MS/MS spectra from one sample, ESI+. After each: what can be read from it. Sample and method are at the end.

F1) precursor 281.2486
81.0714 100
83.0516 21
83.0854 96 C6H11+
93.0695 38 C7H9+
95.0863 76 C7H11+
97.1022 83 C7H13+
109.1028 27
111.1177 39 C8H15+
119.0879 22
121.1043 31
123.1160 26 C9H15+
129.0901 19
133.1016 39 C10H13+
135.1195 26
147.1175 26 C11H15+
149.1329 40 C11H17+
153.1323 21
161.1331 30
179.1422 31 C12H19O+
221.2254 26 C16H29+ (C2H4O2 lost)
245.2282 71 C18H29+ (2 H2O lost)
263.2383 41 C18H31O+ (H2O lost)
Interpretation: The ion is C18H33O2+. Likely class: Fatty Acyls. Confidence 1.00. RT 6.1 min.

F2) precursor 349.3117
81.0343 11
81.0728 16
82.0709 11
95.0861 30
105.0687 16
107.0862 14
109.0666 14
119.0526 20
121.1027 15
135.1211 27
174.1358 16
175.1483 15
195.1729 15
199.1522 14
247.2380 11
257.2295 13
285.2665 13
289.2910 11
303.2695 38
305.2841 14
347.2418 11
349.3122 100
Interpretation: Ion formula probably C23H41O2+. RT 6.2 min.

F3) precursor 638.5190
133.0868 6
177.1119 4
311.2941 100 C20H39O2+
312.2990 18
593.4594 11 C32H65O9+ (C2H7N lost)
638.5176 82 C34H72NO9+ (precursor)
Interpretation: [M+NH4]+ of C34H68O9; probably CCCCCCCCCCCCCCCCCC(=O)OCCOCCOCCOCCOCCOCCOCCOCC or a near isomer. Likely class: Fatty Acyls. Confidence 0.74. RT 6.4 min.
Candidates for C34H68O9 [M+NH4]+, with the chance of each: CCCCCCCCCCCCCCCCCC(=O)OCCOCCOCCOCCOCCOCCOCCOCC 0.74; other 0.26

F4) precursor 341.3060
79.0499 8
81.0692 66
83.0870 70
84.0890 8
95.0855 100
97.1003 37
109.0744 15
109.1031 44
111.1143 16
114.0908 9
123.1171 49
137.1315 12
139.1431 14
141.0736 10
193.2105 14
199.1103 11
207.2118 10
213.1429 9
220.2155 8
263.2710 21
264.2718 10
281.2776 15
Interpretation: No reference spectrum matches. No confident formula. Low-mass fragments fit 123.1171 C9H15+, 97.1003 C7H13+, 95.0855 C7H11+. RT 6.2 min.

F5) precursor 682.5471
89.0592 8
117.0901 5
133.0894 5
175.1335 4 C9H19O3+
177.1163 4
257.2561 4
285.2475 5
311.2941 100 C20H39O2+
312.2943 13
508.5091 6 C33H66NO2+
682.5493 47 C36H76NO10+ (precursor)
Interpretation: Tentatively CCCCCCCCCCCCCCCCCC(=O)OCCOCCOCCOCCOCCOCCOCCOCCOCC or a related isomer (C36H72O10, [M+NH4]+). Confidence 0.64. RT 6.4 min.
Candidates for C36H72O10 [M+NH4]+, with the chance of each: CCCCCCCCCCCCCCCCCC(=O)OCCOCCOCCOCCOCCOCCOCCOCCOCC 0.64; CCCCCCCCC=CCCCCCCCCOCCOCCOCCOCCOCCOCCOCCOCCOCCO 0.04; other 0.32

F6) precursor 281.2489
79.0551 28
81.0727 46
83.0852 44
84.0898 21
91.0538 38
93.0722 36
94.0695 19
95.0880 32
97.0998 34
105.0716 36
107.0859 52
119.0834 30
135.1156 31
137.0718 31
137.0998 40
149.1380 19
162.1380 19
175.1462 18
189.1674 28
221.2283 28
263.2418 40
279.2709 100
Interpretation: The ion is C18H33O2+. RT 6.2 min.

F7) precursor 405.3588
85.1024 27 C6H13+
89.0600 100
90.0634 6
99.1181 10 C7H15+
107.0711 16 C4H11O3+
127.1482 8 C9H19+
133.0865 78
151.0951 5
177.1135 24
195.1219 52 C8H19O5+
196.1264 5
283.2658 39
284.2677 12
311.2971 6 C20H39O2+ (C3H10O3 lost)
403.2815 5
405.3578 19 C23H49O5+ (precursor)
Interpretation: Tentatively 2-[2-[2-(2-pentadecoxyethoxy)ethoxy]ethoxy]ethanol, CCCCCCCCCCCCCCCOCCOCCOCCOCCO or a related isomer (C23H48O5, [M+H]+). Confidence 0.66. RT 6.0 min.
Candidates for C23H48O5 [M+H]+, with the chance of each: 2-[2-[2-(2-pentadecoxyethoxy)ethoxy]ethoxy]ethanol, CCCCCCCCCCCCCCCOCCOCCOCCOCCO 0.66; other 0.34

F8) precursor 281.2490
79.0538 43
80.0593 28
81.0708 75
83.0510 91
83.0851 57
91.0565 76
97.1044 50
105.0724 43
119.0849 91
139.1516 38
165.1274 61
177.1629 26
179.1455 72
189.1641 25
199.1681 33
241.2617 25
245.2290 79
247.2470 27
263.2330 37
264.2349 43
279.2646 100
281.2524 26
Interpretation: Ion formula probably C18H33O2+. RT 6.2 min.

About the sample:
Source: Homo sapiens
Instrument: maXis
Preparation in this study: Fecal extracts analysed by untargeted LC-MS/MS on a Bruker maXis qTOF mass spectrometer.
Run details: method: maXis qTOF LC-MS/MS; material: feces; plant types per week: fewer than 5
Title: Feature-Based Molecular Networking Workshop - American Gut subset with metadata for plant consumption
